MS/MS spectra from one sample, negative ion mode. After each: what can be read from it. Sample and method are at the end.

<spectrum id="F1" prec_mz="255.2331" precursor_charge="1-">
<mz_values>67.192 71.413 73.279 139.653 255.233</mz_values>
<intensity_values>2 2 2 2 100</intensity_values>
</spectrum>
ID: The ion is C16H31O2-. This scan alone may not settle the call. Retention time: 8.5 min. CE 77.

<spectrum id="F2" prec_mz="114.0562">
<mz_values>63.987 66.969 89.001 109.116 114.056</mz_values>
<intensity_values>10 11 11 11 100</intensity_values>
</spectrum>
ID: Best ion formula, uncertain: C5H8NO2-. Retention time: 8.6 min. CE 77.

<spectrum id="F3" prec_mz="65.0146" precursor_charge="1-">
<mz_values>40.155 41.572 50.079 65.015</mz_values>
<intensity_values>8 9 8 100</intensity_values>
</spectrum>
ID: The ion is C3HN2-. Another ion of the same compound would help confirm this. Retention time: 8.5 min. CE 77.

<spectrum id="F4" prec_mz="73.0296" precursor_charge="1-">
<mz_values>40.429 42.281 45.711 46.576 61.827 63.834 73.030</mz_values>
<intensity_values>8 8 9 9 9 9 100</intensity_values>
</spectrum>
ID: Best ion formula, uncertain: C3H5O2-. This scan alone may not settle the call. Retention time: 8.6 min. CE 77.

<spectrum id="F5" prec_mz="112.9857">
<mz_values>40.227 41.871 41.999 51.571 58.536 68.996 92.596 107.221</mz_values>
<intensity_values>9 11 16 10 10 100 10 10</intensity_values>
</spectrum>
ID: [M-H]- of C2HF3O2; best candidate, uncertain: Trifluoroacetic acid, O=C(O)C(F)(F)F. (p = 0.52). Retention time: 8.6 min. CE 77.
Fragment ions: 68.996 CF3- (loss of CO2)
Structure candidates for C2HF3O2 [M-H]-, most likely first: Trifluoroacetic acid, O=C(O)C(F)(F)F, p=52%; not listed, p=48%

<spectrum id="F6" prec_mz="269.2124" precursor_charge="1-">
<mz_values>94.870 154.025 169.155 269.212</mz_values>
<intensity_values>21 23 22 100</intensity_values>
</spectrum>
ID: Best ion formula, uncertain: C16H29O3-. Retention time: 8.6 min. CE 77.

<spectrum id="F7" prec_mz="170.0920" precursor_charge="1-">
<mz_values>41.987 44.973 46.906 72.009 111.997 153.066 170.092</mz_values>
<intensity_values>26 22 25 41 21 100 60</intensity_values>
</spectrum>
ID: Neutral losses: NH3 to 153.066. Retention time: 8.5 min. CE 77.

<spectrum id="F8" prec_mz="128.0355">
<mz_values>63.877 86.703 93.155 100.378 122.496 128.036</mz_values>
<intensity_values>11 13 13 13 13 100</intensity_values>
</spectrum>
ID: Best ion formula, uncertain: C5H6NO3-. This scan alone may not settle the call. Retention time: 8.5 min. CE 77.

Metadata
MS platform: Thermo Orbitrap Exploris 240
Preparation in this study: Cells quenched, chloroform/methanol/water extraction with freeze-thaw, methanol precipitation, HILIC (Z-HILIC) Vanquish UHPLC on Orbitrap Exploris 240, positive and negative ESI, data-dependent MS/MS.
Run type: pooled QC
This injection: material: Bacterial cells
Dataset: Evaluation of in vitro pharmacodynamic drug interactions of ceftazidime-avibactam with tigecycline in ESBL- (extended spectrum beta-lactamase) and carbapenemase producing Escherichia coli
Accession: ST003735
